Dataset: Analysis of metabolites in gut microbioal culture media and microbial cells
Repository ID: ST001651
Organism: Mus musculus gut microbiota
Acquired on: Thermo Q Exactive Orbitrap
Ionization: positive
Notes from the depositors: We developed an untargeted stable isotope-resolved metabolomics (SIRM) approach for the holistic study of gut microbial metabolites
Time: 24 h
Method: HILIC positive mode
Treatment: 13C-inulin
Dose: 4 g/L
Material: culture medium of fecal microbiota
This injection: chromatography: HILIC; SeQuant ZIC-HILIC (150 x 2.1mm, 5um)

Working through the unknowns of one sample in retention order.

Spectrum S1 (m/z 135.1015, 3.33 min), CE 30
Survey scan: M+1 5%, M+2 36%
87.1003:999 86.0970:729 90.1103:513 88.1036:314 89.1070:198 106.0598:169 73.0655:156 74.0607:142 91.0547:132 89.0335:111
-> By mass alone: 89.1070 C4H13N2+, 86.0970 C5H12N+, 74.0607 C3H8NO+, 73.0655 C4H9O+. Commonly read as 86.0970 (leucine or isoleucine immonium), though other structures fit.

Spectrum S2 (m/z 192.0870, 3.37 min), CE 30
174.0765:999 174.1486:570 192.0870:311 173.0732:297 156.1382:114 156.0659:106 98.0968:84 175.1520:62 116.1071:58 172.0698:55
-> Losses from the precursor: H2O to 174.0765. By mass alone: 174.0765 C7H12NO4+, 116.1071 C6H14NO+. The spectrum may be mixed.

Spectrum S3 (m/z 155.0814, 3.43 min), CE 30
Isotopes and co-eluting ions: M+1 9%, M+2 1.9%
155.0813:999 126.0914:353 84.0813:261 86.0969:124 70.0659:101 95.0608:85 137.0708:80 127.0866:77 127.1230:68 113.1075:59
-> C7H11N2O2+; most likely C7H10N2O2 as [M+H]+. No structure assigned. Confidence 0.77.
Peaks: m/z 70.0659 C4H8N+ (loss of C3H3NO2); m/z 84.0813 C5H10N+ (loss of C2HNO2); m/z 95.0608 C5H7N2+ (loss of C2H4O2); m/z 127.0866 C6H11N2O+ (loss of CO); m/z 137.0708 C7H9N2O+ (loss of H2O); m/z 155.0813 C7H11N2O2+ (precursor)

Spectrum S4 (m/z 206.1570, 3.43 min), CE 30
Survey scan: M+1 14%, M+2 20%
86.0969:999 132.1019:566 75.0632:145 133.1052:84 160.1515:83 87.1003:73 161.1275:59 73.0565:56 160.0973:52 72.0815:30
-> By mass alone: 86.0969 C5H12N+. Commonly read as 86.0969 (leucine or isoleucine immonium), though other structures fit.

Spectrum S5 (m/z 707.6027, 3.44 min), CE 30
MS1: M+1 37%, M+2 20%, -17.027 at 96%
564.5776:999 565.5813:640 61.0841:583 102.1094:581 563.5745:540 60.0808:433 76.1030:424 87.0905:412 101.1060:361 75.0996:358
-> By mass alone: 60.0808 C3H10N+.

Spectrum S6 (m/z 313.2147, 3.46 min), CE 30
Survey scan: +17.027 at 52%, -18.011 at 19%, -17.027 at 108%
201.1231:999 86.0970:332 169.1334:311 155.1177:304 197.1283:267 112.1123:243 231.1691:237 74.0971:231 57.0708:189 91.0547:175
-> By mass alone: 112.1123 C7H14N+, 91.0547 C7H7+, 86.0970 C5H12N+, 74.0971 C4H12N+. Commonly read as 91.0547 (benzyl or tropylium), 86.0970 (leucine or isoleucine immonium), though other structures fit.

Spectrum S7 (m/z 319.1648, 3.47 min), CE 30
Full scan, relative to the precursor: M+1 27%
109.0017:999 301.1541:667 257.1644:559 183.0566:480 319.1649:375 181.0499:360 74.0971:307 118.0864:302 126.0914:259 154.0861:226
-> Ion formula probably C17H23N2O4+. The call may need more than this one scan. Confidence 0.82.
Peaks: m/z 74.0971 C4H12N+; m/z 118.0864 C5H12NO2+; m/z 126.0914 C7H12NO+; m/z 154.0861 C8H12NO2+; m/z 181.0499 C9H9O4+; m/z 257.1644 C16H21N2O+ (loss of CH2O3); m/z 301.1541 C17H21N2O3+ (loss of H2O); m/z 319.1649 C17H23N2O4+ (precursor)

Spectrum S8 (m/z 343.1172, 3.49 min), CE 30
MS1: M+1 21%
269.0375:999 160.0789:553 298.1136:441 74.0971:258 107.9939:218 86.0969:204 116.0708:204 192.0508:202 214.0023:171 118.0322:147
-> By mass alone: 116.0708 C5H10NO2+, 86.0969 C5H12N+, 74.0971 C4H12N+. Commonly read as 86.0969 (leucine or isoleucine immonium), though other structures fit.

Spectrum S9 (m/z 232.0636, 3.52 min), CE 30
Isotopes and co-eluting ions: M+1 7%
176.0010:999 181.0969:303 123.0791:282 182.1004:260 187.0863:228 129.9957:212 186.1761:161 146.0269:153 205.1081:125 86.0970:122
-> Losses from the precursor: C4H8 to 176.0010. By mass alone: 86.0970 C5H12N+.

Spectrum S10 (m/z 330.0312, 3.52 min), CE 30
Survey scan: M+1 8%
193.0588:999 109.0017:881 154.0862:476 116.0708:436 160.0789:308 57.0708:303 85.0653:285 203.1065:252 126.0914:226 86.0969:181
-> By mass alone: 126.0914 C7H12NO+, 116.0708 C5H10NO2+, 86.0969 C5H12N+, 85.0653 C5H9O+. Commonly read as 86.0969 (leucine or isoleucine immonium), though other structures fit.

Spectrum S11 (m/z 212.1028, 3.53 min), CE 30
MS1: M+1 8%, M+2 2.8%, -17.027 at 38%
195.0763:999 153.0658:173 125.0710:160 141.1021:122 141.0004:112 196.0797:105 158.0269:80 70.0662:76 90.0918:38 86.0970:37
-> Losses from the precursor: NH3 to 195.0763. Ranked ion formulas (unconfirmed): C9H14N3O3+ 0.92. The first would be C9H13N3O3 as [M+H]+. If C9H14N3O3+: peaks explained: 195.0763 C9H11N2O3+, 153.0658 C7H9N2O2+, 141.1021 C7H13N2O+, 125.0710 C6H9N2O+.

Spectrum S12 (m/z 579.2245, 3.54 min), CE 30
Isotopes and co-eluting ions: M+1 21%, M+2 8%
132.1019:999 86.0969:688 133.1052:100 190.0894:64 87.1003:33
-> By mass alone: 132.1019 C6H14NO2+, 86.0969 C5H12N+. Commonly read as 86.0969 (leucine or isoleucine immonium), though other structures fit.

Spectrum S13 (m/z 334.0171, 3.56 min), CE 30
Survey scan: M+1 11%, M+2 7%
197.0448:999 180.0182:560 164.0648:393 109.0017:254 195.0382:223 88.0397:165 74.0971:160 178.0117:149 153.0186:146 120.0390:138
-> By mass alone: 88.0397 C3H6NO2+, 74.0971 C4H12N+.

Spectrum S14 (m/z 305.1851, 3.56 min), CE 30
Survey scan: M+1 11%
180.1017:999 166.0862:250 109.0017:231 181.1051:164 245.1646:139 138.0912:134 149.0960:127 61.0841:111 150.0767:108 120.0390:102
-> Losses from the precursor: C2H4O2 to 245.1646. By mass alone: 149.0960 C10H13O+, 138.0912 C8H12NO+. Ranked ion formulas (unconfirmed): C17H25N2O3+ 0.39.

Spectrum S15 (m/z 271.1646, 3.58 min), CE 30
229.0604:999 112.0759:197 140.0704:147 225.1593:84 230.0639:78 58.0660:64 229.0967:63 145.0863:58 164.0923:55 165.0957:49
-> By mass alone: 145.0863 C7H13O3+, 112.0759 C6H10NO+. The spectrum may be mixed.

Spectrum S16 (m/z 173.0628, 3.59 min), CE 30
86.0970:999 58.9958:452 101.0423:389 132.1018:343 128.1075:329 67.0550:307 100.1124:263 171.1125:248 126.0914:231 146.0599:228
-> No annotation. The spectrum may be mixed.

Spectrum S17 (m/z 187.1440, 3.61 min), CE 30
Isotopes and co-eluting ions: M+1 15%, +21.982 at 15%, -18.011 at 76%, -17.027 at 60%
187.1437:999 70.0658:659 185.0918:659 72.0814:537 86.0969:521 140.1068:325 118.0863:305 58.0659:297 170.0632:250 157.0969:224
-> C9H19N2O2+; most likely C9H18N2O2 as [M+H]+. No structure assigned. Confidence 0.76.
Peaks: m/z 58.0659 C3H8N+; m/z 70.0658 C4H8N+; m/z 72.0814 C4H10N+; m/z 86.0969 C5H12N+; m/z 118.0863 C5H12NO2+ (loss of C4H7N); m/z 140.1068 C8H14NO+ (loss of CH5NO); m/z 157.0969 C7H13N2O2+ (loss of C2H6); m/z 187.1437 C9H19N2O2+ (precursor)

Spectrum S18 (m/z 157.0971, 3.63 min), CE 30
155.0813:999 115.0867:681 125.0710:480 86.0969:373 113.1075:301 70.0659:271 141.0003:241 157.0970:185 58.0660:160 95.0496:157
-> C7H13N2O2+; most likely C7H12N2O2 as [M+H]+. No structure assigned. Confidence 0.78. The spectrum may be mixed.
Peaks: m/z 58.0660 C3H8N+ (loss of C4H5NO2); m/z 70.0659 C4H8N+ (loss of C3H5NO2); m/z 86.0969 C5H12N+ (loss of C2HNO2); m/z 95.0496 C6H7O+ (loss of CH6N2O); m/z 113.1075 C6H13N2+ (loss of CO2); m/z 115.0867 C5H11N2O+ (loss of C2H2O); m/z 125.0710 C6H9N2O+ (loss of CH4O); m/z 157.0970 C7H13N2O2+ (precursor)

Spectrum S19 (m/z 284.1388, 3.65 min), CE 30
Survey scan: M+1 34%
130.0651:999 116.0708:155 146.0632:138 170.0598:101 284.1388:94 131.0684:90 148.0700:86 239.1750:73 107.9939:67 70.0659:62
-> [M+H]+ of C16H17N3O2; a weak lead is cyclo(L-Trp-L-Pro), O=C1NC(Cc2c[nH]c3ccccc23)C(=O)N2CCCC12 or something close to it. Likely class: Carboxylic acids and derivatives. Confidence 0.54.
Peaks: m/z 70.0659 C4H8N+; m/z 116.0708 C5H10NO2+; m/z 130.0651 C9H8N+; m/z 170.0598 C11H8NO+; m/z 284.1388 C16H18N3O2+ (precursor)
Possible structures for C16H17N3O2 [M+H]+ (probability): cyclo(L-Trp-L-Pro), O=C1NC(Cc2c[nH]c3ccccc23)C(=O)N2CCCC12 (0.54); none of these (0.46)

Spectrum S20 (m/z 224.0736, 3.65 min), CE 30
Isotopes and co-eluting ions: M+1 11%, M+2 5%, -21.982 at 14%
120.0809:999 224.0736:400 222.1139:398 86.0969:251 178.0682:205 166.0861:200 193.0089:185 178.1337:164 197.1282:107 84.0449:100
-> Ion formula probably C11H14NO2S+. Likely class: Carboxylic acids and derivatives. Confidence 0.61.
Peaks: m/z 84.0449 C4H6NO+; m/z 120.0809 C8H10N+; m/z 166.0861 C9H12NO2+ (loss of C2H2S); m/z 178.0682 C10H12NS+ (loss of CH2O2); m/z 224.0736 C11H14NO2S+ (precursor)

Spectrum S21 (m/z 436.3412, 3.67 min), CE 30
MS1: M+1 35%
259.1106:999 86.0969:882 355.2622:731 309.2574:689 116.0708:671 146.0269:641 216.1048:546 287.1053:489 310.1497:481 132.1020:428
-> Ion formula probably C26H46NO4+. The call may need more than this one scan.

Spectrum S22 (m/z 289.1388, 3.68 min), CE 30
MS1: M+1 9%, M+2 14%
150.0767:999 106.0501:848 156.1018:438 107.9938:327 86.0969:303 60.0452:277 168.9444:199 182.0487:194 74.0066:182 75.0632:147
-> Ion formula probably C12H21N2O6+. Likely class: Carboxylic acids and derivatives. Confidence 0.58.
Peaks: m/z 60.0452 C2H6NO+; m/z 86.0969 C5H12N+; m/z 106.0501 C3H8NO3+; m/z 107.9938 CH2NO5+; m/z 150.0767 C5H12NO4+; m/z 156.1018 C8H14NO2+

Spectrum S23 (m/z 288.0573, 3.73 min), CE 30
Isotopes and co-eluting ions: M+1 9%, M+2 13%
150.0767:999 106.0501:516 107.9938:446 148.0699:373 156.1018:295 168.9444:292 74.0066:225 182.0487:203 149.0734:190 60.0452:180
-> Losses from the precursor: C6H12O6 to 107.9938. Ranked ion formulas (unconfirmed): C8H18NO6S2+ 0.32.

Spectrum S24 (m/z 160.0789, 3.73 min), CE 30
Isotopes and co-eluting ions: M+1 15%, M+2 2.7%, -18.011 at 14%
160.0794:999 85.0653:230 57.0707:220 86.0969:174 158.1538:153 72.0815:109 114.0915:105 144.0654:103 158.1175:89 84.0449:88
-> By mass alone: 114.0915 C6H12NO+, 86.0969 C5H12N+, 85.0653 C5H9O+, 84.0449 C4H6NO+, 72.0815 C4H10N+. Commonly read as 86.0969 (leucine or isoleucine immonium), 84.0449 (glutamate or glutamine fragment), though other structures fit.

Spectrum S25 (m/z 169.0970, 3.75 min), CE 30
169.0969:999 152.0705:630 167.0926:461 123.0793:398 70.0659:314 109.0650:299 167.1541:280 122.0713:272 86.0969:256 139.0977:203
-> C8H13N2O2+; most likely C8H12N2O2 as [M+H]+. No structure assigned. Confidence 0.81. The spectrum may be mixed.
Peaks: m/z 70.0659 C4H8N+ (loss of C4H5NO2); m/z 86.0969 C5H12N+ (loss of C3HNO2); m/z 109.0650 C7H9O+ (loss of CH4N2O); m/z 152.0705 C8H10NO2+ (loss of NH3); m/z 169.0969 C8H13N2O2+ (precursor)
Possible structures for C8H12N2O2 [M+H]+ (probability): Cyclo(-Ala-Pro), CC1N=C(O)C2CCCN2C1=O (0.09); N-prop-2-enoylpyrrolidine-2-carboxamide, C=CC(=O)NC(=O)C1CCCN1 (0.09); none of these (0.82)

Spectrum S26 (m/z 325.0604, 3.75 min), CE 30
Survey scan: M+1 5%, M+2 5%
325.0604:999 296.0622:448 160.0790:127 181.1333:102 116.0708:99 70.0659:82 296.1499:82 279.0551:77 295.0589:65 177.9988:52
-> Losses from the precursor: CH2O2 to 279.0551. By mass alone: 116.0708 C5H10NO2+, 70.0659 C4H8N+. Commonly read as 70.0659 (proline immonium), though other structures fit.

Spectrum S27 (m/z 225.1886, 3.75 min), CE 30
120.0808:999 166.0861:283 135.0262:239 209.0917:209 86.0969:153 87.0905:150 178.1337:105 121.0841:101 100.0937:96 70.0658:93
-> Unknown. The spectrum may be mixed.

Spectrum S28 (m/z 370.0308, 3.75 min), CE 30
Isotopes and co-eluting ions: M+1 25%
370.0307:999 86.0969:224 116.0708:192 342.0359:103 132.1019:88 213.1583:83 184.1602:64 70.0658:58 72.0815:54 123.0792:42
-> Losses from the precursor: CO to 342.0359. By mass alone: 132.1019 C6H14NO2+, 116.0708 C5H10NO2+, 86.0969 C5H12N+, 72.0815 C4H10N+, 70.0658 C4H8N+. Commonly read as 86.0969 (leucine or isoleucine immonium), 70.0658 (proline immonium), though other structures fit.

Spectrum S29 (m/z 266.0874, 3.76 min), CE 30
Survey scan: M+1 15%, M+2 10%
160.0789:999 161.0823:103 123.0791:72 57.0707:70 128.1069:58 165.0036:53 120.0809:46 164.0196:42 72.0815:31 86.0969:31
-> Ranked ion formulas (unconfirmed): C10H20NO3S2+ 0.68. The first would be C10H19NO3S2 as [M+H]+. If C10H20NO3S2+: peaks explained: 165.0036 C5H9O2S2+, 164.0196 C5H10NOS2+, 160.0789 C7H14NOS+, 128.1069 C7H14NO+, 120.0809 C8H10N+, 57.0707 C4H9+.

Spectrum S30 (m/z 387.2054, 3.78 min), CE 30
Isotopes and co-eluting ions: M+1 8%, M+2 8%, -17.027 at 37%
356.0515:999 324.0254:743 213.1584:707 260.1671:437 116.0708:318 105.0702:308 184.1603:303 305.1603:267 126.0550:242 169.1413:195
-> By mass alone: 126.0550 C6H8NO2+, 116.0708 C5H10NO2+, 105.0702 C8H9+.
